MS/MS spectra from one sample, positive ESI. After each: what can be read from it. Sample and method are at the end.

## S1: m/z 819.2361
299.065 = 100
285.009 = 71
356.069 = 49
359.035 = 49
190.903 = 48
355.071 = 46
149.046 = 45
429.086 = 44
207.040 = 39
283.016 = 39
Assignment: Reads as siloxane background ion. A better scan would help confirm this. (p = 0.93). Retention 9.0 min.

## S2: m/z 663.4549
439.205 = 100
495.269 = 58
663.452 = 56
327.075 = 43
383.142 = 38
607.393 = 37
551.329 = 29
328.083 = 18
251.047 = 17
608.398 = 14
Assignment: Likely Tris(2,4-di-tert-butylphenyl)phosphate, CC(C)(C)c1ccc(OP(=O)(Oc2ccc(C(C)(C)C)cc2C(C)(C)C)Oc2ccc(C(C)(C)C)cc2C(C)(C)C)c(C(C)(C)C)c1 (C42H63O4P, [M+H]+). (p = 0.80). Retention 9.1 min.
Structure candidates for C42H63O4P [M+H]+, most likely first: Tris(2,4-di-tert-butylphenyl)phosphate, CC(C)(C)c1ccc(OP(=O)(Oc2ccc(C(C)(C)C)cc2C(C)(C)C)Oc2ccc(C(C)(C)C)cc2C(C)(C)C)c(C(C)(C)C)c1 (80%); not listed (20%)
Fragment ions: 251.047 C12H12O4P+; 383.142 C22H24O4P+; 439.205 C26H32O4P+; 495.269 C30H40O4P+ loss of C12H24; 551.329 C34H48O4P+ loss of C8H16; 607.393 C38H56O4P+ loss of C4H8; 663.452 precursor

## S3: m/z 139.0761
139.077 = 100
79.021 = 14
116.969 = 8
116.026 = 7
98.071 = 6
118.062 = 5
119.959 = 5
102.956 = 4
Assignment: Tentative composition C8H11O2+. Retention 9.7 min.

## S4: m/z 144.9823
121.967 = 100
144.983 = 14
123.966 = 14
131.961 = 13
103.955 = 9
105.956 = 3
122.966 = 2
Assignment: Reads as inorganic or metal-containing ion. (p = 0.80). Retention 9.1 min.

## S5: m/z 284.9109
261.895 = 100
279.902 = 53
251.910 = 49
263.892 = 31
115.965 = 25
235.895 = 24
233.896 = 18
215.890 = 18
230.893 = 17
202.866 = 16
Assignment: Reads as inorganic or metal-containing ion. (p = 0.65). Retention 9.7 min.

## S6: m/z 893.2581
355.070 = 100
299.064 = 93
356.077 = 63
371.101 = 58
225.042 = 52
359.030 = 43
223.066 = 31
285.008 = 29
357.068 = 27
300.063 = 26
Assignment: Reads as siloxane background ion. A better scan would help confirm this. (p = 0.93). Retention 9.5 min.

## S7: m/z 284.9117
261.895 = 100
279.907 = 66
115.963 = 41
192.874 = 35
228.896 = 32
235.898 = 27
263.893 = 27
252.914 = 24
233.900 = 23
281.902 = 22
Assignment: Reads as inorganic or metal-containing ion. (p = 0.65). Retention 9.2 min.

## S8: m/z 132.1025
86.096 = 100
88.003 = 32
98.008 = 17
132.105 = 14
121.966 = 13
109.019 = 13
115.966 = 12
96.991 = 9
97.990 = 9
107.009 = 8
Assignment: Likely formula C6H13NO2 ([M+H]+, ion C6H14NO2+). Likely class: Carboxylic acids and derivatives. A better scan would help confirm this. (p = 0.75). Retention 9.9 min.
Structure candidates for C6H13NO2 [M+H]+, most likely first: Leucine, CC(C)CC(N)C(=O)O (9%); Isoleucine, CCC(C)C(N)C(=O)O (4%); not listed (87%)
Fragment ions: 86.096 C5H12N+ loss of CH2O2

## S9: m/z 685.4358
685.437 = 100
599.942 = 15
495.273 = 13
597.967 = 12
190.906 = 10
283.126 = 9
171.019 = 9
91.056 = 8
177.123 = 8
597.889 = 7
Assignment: The ion is C42H63NaO4P+. Another ion of the same compound would help confirm this. Retention 9.2 min.

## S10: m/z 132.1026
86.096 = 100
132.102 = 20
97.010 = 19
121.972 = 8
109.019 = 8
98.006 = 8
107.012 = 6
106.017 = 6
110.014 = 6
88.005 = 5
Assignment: Likely formula C6H13NO2 ([M+H]+, ion C6H14NO2+). Likely class: Carboxylic acids and derivatives. (p = 0.89). Retention 9.4 min.
Structure candidates for C6H13NO2 [M+H]+, most likely first: Leucine, CC(C)CC(N)C(=O)O (24%); Isoleucine, CCC(C)C(N)C(=O)O (6%); not listed (70%)
Fragment ions: 86.096 C5H12N+ loss of CH2O2; 132.102 precursor

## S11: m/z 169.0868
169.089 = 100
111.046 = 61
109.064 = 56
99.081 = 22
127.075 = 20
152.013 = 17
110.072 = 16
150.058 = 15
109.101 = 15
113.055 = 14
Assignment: Precursor loses C2H2O to 127.075, C2H4O2 to 109.064. Low-mass fragments fit 109.101 C8H13+, 99.081 C6H11O+. No formula scored well. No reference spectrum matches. Retention 9.4 min.

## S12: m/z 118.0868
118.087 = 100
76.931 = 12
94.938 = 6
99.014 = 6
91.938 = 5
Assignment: Tentative composition C5H12NO2+. Retention 9.2 min.

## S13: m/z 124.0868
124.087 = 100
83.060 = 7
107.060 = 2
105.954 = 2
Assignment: The ion is C6H10N3+. A better scan would help confirm this. (p = 0.97). Retention 10.0 min.
Fragment ions: 83.060 C4H7N2+ loss of C2H3N; 107.060 C6H7N2+ loss of NH3; 124.087 precursor

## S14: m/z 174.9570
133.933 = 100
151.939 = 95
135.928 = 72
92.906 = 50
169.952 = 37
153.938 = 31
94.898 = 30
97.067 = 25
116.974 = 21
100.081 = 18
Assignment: Reads as inorganic or metal-containing ion. (p = 0.80). Retention 9.9 min.

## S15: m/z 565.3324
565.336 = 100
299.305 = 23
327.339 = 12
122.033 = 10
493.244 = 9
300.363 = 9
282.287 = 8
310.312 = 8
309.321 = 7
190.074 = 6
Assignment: No formula scored well. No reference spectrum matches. Retention 9.2 min.

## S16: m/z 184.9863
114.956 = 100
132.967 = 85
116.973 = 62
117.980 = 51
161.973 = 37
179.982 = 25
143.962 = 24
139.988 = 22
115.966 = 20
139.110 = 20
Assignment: Reads as inorganic or metal-containing ion. (p = 0.65). Retention 9.5 min.

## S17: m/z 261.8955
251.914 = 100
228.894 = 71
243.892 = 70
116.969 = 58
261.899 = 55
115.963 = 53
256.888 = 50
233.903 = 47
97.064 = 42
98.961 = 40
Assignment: Reads as inorganic or metal-containing ion. (p = 0.65). Retention 9.3 min.

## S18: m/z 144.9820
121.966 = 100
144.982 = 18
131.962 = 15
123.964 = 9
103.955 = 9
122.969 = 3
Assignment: Reads as inorganic or metal-containing ion. (p = 0.80). Retention 10.0 min.

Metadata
Instrument: maXis
Run type: blank
Dataset: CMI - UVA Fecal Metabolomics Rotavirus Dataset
Keywords: CMI, GNPS, Fecal, Metabolomics
